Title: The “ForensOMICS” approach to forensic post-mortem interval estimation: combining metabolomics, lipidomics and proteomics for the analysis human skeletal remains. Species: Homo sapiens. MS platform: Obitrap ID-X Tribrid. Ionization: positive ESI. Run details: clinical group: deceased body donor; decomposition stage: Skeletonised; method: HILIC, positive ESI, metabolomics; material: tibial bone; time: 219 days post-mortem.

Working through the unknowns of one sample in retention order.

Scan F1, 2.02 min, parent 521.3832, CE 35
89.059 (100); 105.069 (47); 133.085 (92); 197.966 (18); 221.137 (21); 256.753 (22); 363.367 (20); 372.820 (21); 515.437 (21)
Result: Reads as multiply charged ion. This ion alone may not settle the call.

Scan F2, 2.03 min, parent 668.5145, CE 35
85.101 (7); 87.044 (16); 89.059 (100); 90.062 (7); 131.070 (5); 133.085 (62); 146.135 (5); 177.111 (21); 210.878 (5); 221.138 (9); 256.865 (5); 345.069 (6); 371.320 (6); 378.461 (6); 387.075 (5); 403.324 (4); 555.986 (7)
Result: Unassigned.

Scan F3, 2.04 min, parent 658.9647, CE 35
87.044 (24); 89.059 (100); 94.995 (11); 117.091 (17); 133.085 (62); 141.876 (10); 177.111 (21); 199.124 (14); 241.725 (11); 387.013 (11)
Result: Unknown. The spectrum may be mixed.

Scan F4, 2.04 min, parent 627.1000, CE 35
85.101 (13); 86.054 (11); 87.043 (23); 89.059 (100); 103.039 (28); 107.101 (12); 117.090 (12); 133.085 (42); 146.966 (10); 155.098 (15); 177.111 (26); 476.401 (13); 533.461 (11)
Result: Ranked ion formulas (unconfirmed): C26H27O16S+ (65% of fragment height).

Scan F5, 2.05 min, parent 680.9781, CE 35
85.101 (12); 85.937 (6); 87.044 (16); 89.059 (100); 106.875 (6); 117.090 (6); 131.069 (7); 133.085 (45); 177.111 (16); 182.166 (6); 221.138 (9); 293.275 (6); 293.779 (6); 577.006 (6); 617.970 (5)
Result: Unknown. The spectrum may be mixed.

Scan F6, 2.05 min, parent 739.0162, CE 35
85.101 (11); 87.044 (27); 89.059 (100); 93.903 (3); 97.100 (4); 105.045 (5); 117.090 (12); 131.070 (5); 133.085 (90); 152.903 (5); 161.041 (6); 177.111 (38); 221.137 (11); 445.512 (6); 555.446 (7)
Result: No confident match or formula.

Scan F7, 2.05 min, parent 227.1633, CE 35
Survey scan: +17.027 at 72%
55.054 (63) C4H7+; 61.071 (44); 63.070 (40); 63.093 (43); 67.054 (55) C5H7+; 69.033 (61) C4H5O+; 71.049 (57) C4H7O+; 81.069 (54) C6H9+; 89.102 (45); 93.069 (61) C7H9+; 100.112 (100); 107.085 (56) C8H11+; 109.101 (84) C8H13+; 125.096 (81) C8H13O+; 151.111 (60) C10H15O+; 181.177 (66); 209.153 (64) C13H21O2+
Result: Composition C13H23O3+; not identified further.
Structure candidates, most likely first: CC=CC(=O)CC1CCC(C)C(CCO)O1 as [M+H]+ 0.08; CC(O)C=CC1C2(C)COC1(C)CC(O)C2 as [M+H]+ 0.05; Byssofarnesin, CC(C)=CCCC12COC(C)(CCC1O)O2 as [M+H]+ 0.05; 7-Megastigmene-3,5,6,9-tetraol, CC(O)C=CC1(O)C(C)(C)CC(O)CC1(C)O as [M+H-H2O]+ 0.04; not listed 0.78

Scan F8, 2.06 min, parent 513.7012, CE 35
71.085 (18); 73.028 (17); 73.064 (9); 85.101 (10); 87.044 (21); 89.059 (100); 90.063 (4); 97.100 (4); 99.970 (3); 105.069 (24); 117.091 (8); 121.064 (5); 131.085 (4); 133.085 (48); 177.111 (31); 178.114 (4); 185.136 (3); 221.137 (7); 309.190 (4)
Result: No annotation. The spectrum may be mixed.

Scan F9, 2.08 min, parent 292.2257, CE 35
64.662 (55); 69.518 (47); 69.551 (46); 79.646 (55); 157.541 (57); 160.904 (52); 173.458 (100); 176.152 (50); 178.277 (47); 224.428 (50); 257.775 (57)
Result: Tentative composition C18H30NO2+. Much of the strong signal is not assigned to this ion.

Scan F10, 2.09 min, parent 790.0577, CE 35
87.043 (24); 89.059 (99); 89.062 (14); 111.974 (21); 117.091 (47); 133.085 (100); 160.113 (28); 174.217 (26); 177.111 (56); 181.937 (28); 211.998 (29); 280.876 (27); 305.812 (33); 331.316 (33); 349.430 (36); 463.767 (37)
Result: Unknown.

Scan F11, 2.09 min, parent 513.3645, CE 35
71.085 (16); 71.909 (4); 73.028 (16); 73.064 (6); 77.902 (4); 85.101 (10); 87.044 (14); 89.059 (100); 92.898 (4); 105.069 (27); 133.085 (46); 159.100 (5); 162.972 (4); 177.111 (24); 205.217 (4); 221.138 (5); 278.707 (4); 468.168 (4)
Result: Unknown.

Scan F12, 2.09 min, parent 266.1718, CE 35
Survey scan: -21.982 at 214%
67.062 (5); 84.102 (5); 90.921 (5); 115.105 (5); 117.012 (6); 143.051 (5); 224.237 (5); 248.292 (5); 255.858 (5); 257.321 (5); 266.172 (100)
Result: Composition C13H25NNaO3+; not identified further. This ion alone may not settle the call.

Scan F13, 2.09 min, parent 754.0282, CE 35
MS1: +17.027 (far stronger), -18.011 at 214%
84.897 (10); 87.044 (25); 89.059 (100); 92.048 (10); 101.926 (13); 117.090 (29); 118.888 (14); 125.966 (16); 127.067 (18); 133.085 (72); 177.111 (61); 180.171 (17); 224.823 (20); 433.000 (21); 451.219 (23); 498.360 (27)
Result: No annotation.

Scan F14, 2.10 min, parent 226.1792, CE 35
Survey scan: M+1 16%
55.054 (100) C4H7+; 56.057 (20); 57.069 (19) C4H9+; 58.073 (14); 67.054 (30) C5H7+; 68.057 (19); 69.069 (56) C5H9+; 80.057 (15); 81.069 (49) C6H9+; 83.085 (47) C6H11+; 84.089 (25); 94.073 (14); 95.085 (49) C7H11+; 96.088 (29); 97.101 (16) C7H13+; 98.104 (15); 100.112 (22) C6H14N+; 107.085 (54) C8H11+; 115.094 (13); 121.100 (15) C9H13+; 128.070 (21) C6H10NO2+; 164.151 (28); 181.177 (79); 182.161 (20); 199.188 (20)
Result: Tentative composition C13H24NO2+.

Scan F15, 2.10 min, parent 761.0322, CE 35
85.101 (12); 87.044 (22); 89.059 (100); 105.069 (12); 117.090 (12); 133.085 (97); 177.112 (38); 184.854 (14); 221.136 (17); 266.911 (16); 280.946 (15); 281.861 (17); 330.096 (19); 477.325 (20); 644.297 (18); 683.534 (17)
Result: Not annotated.

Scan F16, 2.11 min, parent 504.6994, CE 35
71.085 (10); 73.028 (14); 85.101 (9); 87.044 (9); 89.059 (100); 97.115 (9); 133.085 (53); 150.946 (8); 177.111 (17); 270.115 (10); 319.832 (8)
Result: Unassigned.

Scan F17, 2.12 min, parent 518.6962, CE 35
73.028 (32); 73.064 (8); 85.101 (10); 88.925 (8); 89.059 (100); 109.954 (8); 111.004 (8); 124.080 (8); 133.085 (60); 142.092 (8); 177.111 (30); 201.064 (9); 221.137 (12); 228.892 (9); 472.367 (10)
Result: Unassigned. The spectrum may be mixed.

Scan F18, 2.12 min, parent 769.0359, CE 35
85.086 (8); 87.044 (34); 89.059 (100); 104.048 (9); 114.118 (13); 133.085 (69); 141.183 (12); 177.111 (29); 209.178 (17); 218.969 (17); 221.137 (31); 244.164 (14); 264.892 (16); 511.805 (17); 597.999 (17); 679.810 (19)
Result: No confident match or formula. The spectrum may be mixed.

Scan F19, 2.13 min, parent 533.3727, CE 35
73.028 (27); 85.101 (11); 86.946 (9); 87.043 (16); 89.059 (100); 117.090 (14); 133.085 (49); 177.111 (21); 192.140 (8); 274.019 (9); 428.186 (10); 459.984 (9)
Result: Not annotated. The spectrum may be mixed.
